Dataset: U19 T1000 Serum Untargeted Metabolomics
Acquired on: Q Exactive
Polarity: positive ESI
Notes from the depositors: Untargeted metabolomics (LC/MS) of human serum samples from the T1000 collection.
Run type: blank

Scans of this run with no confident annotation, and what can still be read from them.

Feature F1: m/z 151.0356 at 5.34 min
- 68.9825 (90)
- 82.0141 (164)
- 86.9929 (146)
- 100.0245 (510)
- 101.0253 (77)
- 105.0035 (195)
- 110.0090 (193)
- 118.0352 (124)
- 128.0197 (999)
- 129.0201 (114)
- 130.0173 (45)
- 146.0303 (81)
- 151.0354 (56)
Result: Likely magnesium adduct ion: MgC5H7N2O2+. (p = 0.79)

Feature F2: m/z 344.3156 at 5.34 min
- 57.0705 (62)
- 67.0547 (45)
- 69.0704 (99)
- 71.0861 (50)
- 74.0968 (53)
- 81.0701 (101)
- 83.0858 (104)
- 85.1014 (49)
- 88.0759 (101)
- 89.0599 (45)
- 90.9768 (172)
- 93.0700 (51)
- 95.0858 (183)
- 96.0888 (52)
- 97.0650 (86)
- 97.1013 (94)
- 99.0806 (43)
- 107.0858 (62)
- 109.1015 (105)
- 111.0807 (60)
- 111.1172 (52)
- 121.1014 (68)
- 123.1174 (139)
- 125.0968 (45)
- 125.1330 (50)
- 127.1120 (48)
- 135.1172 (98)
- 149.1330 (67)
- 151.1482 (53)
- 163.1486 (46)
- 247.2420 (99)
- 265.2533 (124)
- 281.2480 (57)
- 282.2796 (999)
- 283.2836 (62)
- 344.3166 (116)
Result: Tentative composition C20H42NO3+. (p = 0.81).
Peak assignments: 57.0705 C4H9+ | 67.0547 C5H7+ | 69.0704 C5H9+ | 71.0861 C5H11+ | 74.0968 C4H12N+ | 81.0701 C6H9+ | 83.0858 C6H11+ | 85.1014 C6H13+ | 88.0759 C4H10NO+ | 93.0700 C7H9+ | 95.0858 C7H11+ | 97.0650 C6H9O+ | 97.1013 C7H13+ | 99.0806 C6H11O+ | 107.0858 C8H11+ | 109.1015 C8H13+ | 111.0807 C7H11O+ | 111.1172 C8H15+ | 121.1014 C9H13+ | 123.1174 C9H15+ | 125.0968 C8H13O+ | 125.1330 C9H17+ | 127.1120 C8H15O+ | 135.1172 C10H15+ | 149.1330 C11H17+ | 151.1482 C11H19+ | 163.1486 C12H19+ | 247.2420 C18H31+ | 265.2533 C18H33O+ | 281.2480 C18H33O2+ | 282.2796 C18H36NO+ | 344.3166 precursor

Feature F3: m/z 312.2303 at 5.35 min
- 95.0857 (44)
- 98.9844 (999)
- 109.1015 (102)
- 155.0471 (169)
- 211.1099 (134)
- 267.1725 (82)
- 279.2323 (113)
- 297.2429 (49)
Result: Likely formula C14H31O4P ([M+NH4]+, ion C14H35NO4P+). Class: Organic phosphoric acids and derivatives. (p = 0.75).
Peak assignments: 95.0857 C7H11+ | 98.9844 H4O4P+ | 109.1015 C8H13+ | 155.0471 C4H12O4P+ | 211.1099 C8H20O4P+ | 267.1725 C12H28O4P+

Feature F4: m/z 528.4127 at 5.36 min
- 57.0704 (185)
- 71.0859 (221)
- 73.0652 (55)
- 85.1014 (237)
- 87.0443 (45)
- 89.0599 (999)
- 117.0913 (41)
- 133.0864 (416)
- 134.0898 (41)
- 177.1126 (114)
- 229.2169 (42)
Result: [M+NH4]+ of C26H54O9; probably CCCCCCCCCCOCCOCCOCCOCCOCCOCCOCCOCCO or a near isomer. Class: Organooxygen compounds. (p = 0.71).
Possible structures for C26H54O9 [M+NH4]+ (probability): CCCCCCCCCCOCCOCCOCCOCCOCCOCCOCCOCCO: 0.71 | something else: 0.29
Peak assignments: 57.0704 C4H9+ | 71.0859 C5H11+ | 73.0652 C4H9O+ | 85.1014 C6H13+ | 87.0443 C4H7O2+ | 89.0599 C4H9O2+ | 117.0913 C6H13O2+ | 133.0864 C6H13O3+ | 177.1126 C8H17O4+ | 229.2169 C14H29O2+

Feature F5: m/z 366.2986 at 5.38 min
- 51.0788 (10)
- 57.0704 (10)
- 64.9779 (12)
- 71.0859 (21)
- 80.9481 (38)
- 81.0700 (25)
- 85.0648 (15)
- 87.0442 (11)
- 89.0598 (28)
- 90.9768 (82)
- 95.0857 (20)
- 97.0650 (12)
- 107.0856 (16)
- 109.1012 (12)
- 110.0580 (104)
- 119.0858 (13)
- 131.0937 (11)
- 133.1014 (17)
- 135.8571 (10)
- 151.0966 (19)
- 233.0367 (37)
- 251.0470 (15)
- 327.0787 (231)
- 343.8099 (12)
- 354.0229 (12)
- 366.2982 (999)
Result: Composition C20H41NNaO3+; not identified further. This ion alone may not settle the call.

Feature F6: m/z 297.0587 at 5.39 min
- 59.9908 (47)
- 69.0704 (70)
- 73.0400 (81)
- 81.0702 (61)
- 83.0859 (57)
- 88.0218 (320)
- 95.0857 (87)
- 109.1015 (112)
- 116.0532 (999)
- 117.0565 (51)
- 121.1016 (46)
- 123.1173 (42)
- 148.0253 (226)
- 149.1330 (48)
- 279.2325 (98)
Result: Small ions: 95.0857 C7H11+, 83.0859 C6H11+, 81.0702 C6H9+, 73.0400 C2H5N2O+, 69.0704 C5H9+.

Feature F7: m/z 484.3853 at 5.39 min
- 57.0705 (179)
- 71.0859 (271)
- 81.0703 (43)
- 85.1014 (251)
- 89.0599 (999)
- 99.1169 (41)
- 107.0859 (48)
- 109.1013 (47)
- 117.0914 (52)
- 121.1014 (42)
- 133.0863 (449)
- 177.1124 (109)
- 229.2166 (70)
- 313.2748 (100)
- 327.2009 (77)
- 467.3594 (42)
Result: Tentatively CCCCCCCCCCOCCOCCOCCOCCOCCOCCOCCO or a related isomer (C24H50O8, [M+NH4]+). Class: Organooxygen compounds. (p = 0.66).
Possible structures for C24H50O8 [M+NH4]+ (probability): CCCCCCCCCCOCCOCCOCCOCCOCCOCCOCCO: 0.66 | something else: 0.34
Peak assignments: 57.0705 C4H9+ | 71.0859 C5H11+ | 81.0703 C6H9+ | 85.1014 C6H13+ | 89.0599 C4H9O2+ | 99.1169 C7H15+ | 107.0859 C8H11+ | 109.1013 C8H13+ | 117.0914 C6H13O2+ | 121.1014 C9H13+ | 133.0863 C6H13O3+ | 177.1124 C8H17O4+ | 229.2166 C14H29O2+ | 467.3594 C24H51O8+

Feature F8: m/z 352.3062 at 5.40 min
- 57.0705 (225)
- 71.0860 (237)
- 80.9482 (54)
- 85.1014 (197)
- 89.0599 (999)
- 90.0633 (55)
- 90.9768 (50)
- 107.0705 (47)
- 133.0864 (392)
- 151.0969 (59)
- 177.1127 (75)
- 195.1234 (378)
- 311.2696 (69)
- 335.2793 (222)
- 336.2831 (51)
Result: Tentatively 2-[2-[2-(2-decoxyethoxy)ethoxy]ethoxy]ethanol, CCCCCCCCCCOCCOCCOCCOCCO or a related isomer (C18H38O5, [M+NH4]+). Class: Organooxygen compounds. (p = 0.61).
Possible structures for C18H38O5 [M+NH4]+ (probability): 2-[2-[2-(2-decoxyethoxy)ethoxy]ethoxy]ethanol, CCCCCCCCCCOCCOCCOCCOCCO: 0.61 | 2-[2-[2-[2-(8-methylnonoxy)ethoxy]ethoxy]ethoxy]ethanol, CC(C)CCCCCCCOCCOCCOCCOCCO: 0.07 | something else: 0.32
Peak assignments: 57.0705 C4H9+ | 71.0860 C5H11+ | 85.1014 C6H13+ | 107.0705 C4H11O3+ | 151.0969 C6H15O4+ | 195.1234 C8H19O5+ | 335.2793 C18H39O5+

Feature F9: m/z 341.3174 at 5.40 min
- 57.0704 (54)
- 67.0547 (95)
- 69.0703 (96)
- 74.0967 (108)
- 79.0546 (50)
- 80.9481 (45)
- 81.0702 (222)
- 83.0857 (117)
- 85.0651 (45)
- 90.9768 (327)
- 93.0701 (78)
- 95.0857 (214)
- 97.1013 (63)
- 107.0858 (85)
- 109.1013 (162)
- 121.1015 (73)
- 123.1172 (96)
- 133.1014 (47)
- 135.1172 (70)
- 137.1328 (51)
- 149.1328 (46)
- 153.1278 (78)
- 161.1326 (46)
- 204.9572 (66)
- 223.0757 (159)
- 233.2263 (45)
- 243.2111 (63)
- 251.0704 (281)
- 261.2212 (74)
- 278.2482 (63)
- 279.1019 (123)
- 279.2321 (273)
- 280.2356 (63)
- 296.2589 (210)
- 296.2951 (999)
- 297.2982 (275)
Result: Mass differences fit CH3NO to 296.2951, C2H7N to 296.2589. Small ions: 153.1278 C10H17O+, 137.1328 C10H17+, 135.1172 C10H15+, 123.1172 C9H15+, 121.1015 C9H13+, 109.1013 C8H13+, 107.0858 C8H11+, 97.1013 C7H13+, 95.0857 C7H11+, 93.0701 C7H9+, 83.0857 C6H11+, 81.0702 C6H9+, 79.0546 C6H7+, 74.0967 C4H12N+, 69.0703 C5H9+, 67.0547 C5H7+, 57.0704 C4H9+.

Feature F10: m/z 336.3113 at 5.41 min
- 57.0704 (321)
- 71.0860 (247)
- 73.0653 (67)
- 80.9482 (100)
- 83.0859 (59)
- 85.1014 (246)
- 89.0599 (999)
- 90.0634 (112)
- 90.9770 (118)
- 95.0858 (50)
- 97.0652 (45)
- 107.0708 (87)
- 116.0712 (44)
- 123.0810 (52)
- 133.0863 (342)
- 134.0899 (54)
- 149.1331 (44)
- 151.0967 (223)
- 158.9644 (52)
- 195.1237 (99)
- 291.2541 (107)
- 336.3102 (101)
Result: [M+NH4]+ of C18H38O4; probably Triethylene Glycol Monododecyl Ether, CCCCCCCCCCCCOCCOCCOCCO or a near isomer. Class: Organooxygen compounds. (p = 0.73).
Possible structures for C18H38O4 [M+NH4]+ (probability): Triethylene Glycol Monododecyl Ether, CCCCCCCCCCCCOCCOCCOCCO: 0.73 | something else: 0.27
Peak assignments: 57.0704 C4H9+ | 71.0860 C5H11+ | 73.0653 C4H9O+ | 83.0859 C6H11+ | 85.1014 C6H13+ | 95.0858 C7H11+ | 97.0652 C6H9O+ | 107.0708 C4H11O3+ | 123.0810 C8H11O+ | 149.1331 C11H17+ | 151.0967 C6H15O4+ | 291.2541 C16H35O4+ | 336.3102 precursor

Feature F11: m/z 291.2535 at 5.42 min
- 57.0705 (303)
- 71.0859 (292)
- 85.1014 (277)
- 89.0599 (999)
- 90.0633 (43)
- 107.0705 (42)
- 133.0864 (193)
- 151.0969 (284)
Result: Tentatively 2-[2-(2-decoxyethoxy)ethoxy]ethanol, CCCCCCCCCCOCCOCCOCCO or a related isomer (C16H34O4, [M+H]+). Class: Organooxygen compounds. (p = 0.54).
Possible structures for C16H34O4 [M+H]+ (probability): 2-[2-(2-decoxyethoxy)ethoxy]ethanol, CCCCCCCCCCOCCOCCOCCO: 0.54 | 2-[2-(2-decan-2-yloxyethoxy)ethoxy]ethanol, CCCCCCCCC(C)OCCOCCOCCO: 0.04 | something else: 0.42
Peak assignments: 57.0705 C4H9+ | 71.0859 C5H11+ | 85.1014 C6H13+ | 107.0705 C4H11O3+ | 151.0969 C6H15O4+

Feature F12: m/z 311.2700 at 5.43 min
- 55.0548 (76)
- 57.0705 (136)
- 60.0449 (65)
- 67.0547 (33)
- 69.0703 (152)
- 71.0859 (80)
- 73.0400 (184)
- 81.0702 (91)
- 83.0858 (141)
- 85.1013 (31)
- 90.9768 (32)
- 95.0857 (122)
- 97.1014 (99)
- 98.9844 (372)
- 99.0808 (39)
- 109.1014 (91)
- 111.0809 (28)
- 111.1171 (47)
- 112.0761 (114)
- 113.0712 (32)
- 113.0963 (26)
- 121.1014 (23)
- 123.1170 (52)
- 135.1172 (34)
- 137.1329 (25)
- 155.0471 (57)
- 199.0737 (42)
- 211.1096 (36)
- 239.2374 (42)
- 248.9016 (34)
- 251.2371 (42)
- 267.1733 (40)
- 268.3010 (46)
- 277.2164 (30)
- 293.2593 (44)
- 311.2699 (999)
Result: Mass differences fit H2O to 293.2593. Small ions: 137.1329 C10H17+, 135.1172 C10H15+, 123.1170 C9H15+, 121.1014 C9H13+, 113.0963 C7H13O+, 113.0712 C5H9N2O+, 112.0761 C6H10NO+, 111.1171 C8H15+, 111.0809 C7H11O+, 109.1014 C8H13+, 99.0808 C6H11O+, 97.1014 C7H13+, 95.0857 C7H11+, 85.1013 C6H13+, 83.0858 C6H11+, 81.0702 C6H9+, 73.0400 C2H5N2O+, 71.0859 C5H11+, 69.0703 C5H9+, 67.0547 C5H7+, 60.0449 C2H6NO+, 57.0705 C4H9+, 55.0548 C4H7+.

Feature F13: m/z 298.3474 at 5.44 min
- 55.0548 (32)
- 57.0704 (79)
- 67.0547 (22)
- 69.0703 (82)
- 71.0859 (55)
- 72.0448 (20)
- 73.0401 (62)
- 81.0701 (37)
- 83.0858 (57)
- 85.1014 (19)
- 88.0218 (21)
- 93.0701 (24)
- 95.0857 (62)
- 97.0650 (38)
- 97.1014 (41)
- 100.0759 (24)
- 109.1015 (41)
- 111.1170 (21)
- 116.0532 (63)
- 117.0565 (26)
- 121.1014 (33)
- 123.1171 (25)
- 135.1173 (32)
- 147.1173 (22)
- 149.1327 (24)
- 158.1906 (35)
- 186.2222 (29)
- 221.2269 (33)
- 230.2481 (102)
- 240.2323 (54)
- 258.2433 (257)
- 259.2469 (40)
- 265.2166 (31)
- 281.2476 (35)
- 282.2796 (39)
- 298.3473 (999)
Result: Tentative composition C20H44N+. This scan alone may not settle the call.

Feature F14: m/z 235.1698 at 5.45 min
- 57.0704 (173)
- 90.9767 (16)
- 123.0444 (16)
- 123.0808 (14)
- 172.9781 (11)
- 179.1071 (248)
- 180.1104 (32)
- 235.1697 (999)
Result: Likely 3,5-Ditert-butyl-4-hydroxybenzaldehyde, CC(C)(C)c1cc(C=O)cc(C(C)(C)C)c1O (C15H22O2, [M+H]+). (p = 0.86).
Possible structures for C15H22O2 [M+H]+ (probability): 3,5-Ditert-butyl-4-hydroxybenzaldehyde, CC(C)(C)c1cc(C=O)cc(C(C)(C)C)c1O: 0.86 | 3,5-Di-tert-butylsalicylaldehyde, CC(C)(C)c1cc(C=O)c(O)c(C(C)(C)C)c1: 0.06 | something else: 0.08
Peak assignments: 57.0704 C4H9+ | 123.0444 C7H7O2+ | 123.0808 C8H11O+ | 179.1071 C11H15O2+ | 235.1697 precursor

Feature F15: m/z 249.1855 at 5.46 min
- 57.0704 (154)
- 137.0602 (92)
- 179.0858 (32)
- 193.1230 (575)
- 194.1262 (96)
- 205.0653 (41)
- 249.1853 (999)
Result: Likely 3',5'-Bis(tert-butyl)-4'-hydroxyacetophenone, CC(=O)c1cc(C(C)(C)C)c(O)c(C(C)(C)C)c1 (C16H24O2, [M+H]+). (p = 0.74).
Possible structures for C16H24O2 [M+H]+ (probability): 3',5'-Bis(tert-butyl)-4'-hydroxyacetophenone, CC(=O)c1cc(C(C)(C)C)c(O)c(C(C)(C)C)c1: 0.74 | 1-(3,5-ditert-butyl-2-hydroxyphenyl)ethanone, CC(=O)c1cc(C(C)(C)C)cc(C(C)(C)C)c1O: 0.03 | 7-tert-butyl-2,2,8-trimethyl-3,4-dihydrochromen-6-ol, Cc1c2c(cc(O)c1C(C)(C)C)CCC(C)(C)O2: 0.03 | something else: 0.20
Peak assignments: 57.0704 C4H9+ | 137.0602 C8H9O2+ | 193.1230 C12H17O2+ | 249.1853 precursor

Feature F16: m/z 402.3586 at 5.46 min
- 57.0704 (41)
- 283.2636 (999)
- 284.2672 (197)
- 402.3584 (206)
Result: Tentatively 2-hexadecanoyloxyethyl-bis(2-hydroxyethyl)-methylazanium, CCCCCCCCCCCCCCCC(=O)OCC[N+](C)(CCO)CCO or a related isomer (C23H48NO4, [M]+). (p = 0.68).
Possible structures (probability): 2-hexadecanoyloxyethyl-bis(2-hydroxyethyl)-methylazanium, CCCCCCCCCCCCCCCC(=O)OCC[N+](C)(CCO)CCO as [M]+: 0.68 | 2-[2-[2-(methylamino)ethoxy]ethoxy]ethyl hexadecanoate, CCCCCCCCCCCCCCCC(=O)OCCOCCOCCNC as [M+H]+: 0.05 | something else: 0.27
Peak assignments: 57.0704 C4H9+ | 283.2636 C18H35O2+ | 402.3584 precursor
